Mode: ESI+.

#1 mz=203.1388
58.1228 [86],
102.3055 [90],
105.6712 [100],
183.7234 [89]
Ion formula C9H19N2O3+; adduct and structure open. This scan alone may not settle the call. Much of the strong signal is not assigned to this ion. RT 351 s. Collision energy 50.

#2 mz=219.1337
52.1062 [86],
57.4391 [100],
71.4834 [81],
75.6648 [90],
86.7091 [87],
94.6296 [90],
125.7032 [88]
Ion formula C9H19N2O4+; adduct and structure open. This scan alone may not settle the call. Much of the strong signal is not assigned to this ion. RT 351 s. Collision energy 50.

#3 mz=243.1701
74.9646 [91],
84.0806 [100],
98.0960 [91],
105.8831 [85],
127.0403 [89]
Ion formula C12H23N2O3+; adduct and structure open. This scan alone may not settle the call. The spectrum may be mixed. RT 351 s. Collision energy 50.

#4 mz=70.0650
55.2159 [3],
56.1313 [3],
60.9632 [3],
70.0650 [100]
Best ion formula, uncertain: C4H8N+. This scan alone may not settle the call. RT 352 s. Collision energy 50.

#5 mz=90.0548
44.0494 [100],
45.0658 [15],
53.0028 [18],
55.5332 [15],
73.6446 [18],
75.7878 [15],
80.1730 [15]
Ion C3H8NO2+, likely [M+H]+ of C3H7NO2; structure open. Confidence 0.73. RT 352 s. Collision energy 50.
Peak formulas, by exact mass: m/z 44.0494 C2H6N+ (loss of CH2O2)
Candidates for C3H7NO2 [M+H]+, with the chance of each: Alanine, CC(N)C(=O)O 23% | 2-aminoprop-2-ene-1,1-diol, C=C(N)C(O)O 3% | Sarcosine, CNCC(=O)O 3% | something else 71%

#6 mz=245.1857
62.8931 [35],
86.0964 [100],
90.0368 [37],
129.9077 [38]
Ion formula C12H25N2O3+; adduct and structure open. This scan alone may not settle the call. Much of the strong signal is not assigned to this ion. RT 352 s. Collision energy 50.

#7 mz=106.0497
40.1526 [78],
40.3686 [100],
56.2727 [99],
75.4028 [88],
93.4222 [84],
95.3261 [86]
Ion formula C3H8NO3+; adduct and structure open. This scan alone may not settle the call. Much of the strong signal is not assigned to this ion. RT 352 s. Collision energy 50.

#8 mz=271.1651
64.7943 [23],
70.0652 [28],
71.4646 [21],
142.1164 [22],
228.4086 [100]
Best ion formula, uncertain: C13H23N2O4+. Another ion of the same compound would help confirm this. Much of the strong signal is not assigned to this ion. RT 352 s. Collision energy 50.

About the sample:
Acquired on: Thermo Orbitrap Exploris 240
Run type: blank
Sample metadata: material: Bacterial cells
Data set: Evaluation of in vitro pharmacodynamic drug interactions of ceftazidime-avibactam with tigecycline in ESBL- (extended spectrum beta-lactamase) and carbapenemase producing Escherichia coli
